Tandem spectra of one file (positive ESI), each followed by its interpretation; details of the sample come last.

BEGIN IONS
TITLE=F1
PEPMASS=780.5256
184.0737 100 C5H15NO4P+
185.0770 6
86.0968 3
186.0764 1
125.0005 1
END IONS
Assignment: Ion formula probably C43H75NO9P+. It comes off at 18.1 min.

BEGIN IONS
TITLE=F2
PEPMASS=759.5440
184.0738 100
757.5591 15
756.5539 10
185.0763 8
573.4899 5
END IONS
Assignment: Ion C44H76N2O6P+, likely [M+H]+ of C44H75N2O6P; structure open. It comes off at 18.9 min.

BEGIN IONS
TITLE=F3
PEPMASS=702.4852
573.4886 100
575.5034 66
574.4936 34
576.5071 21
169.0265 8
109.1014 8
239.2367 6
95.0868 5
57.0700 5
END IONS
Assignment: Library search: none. No formula scored well. It comes off at 18.9 min.

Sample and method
Mass spectrometer: impact II
Sample metadata: method: reversed-phase, positive mode; run type: blank
Title: MetaboLights MTBLS1572 - GNPS Comparison of Full-Scan, Data-Dependent, and Data-Independent Acquisition Modes in Liquid Chromatography-Mass Spectrometry Based Untargeted Metabolomics.
Keywords: GNPS Metabolomics MetaboLights
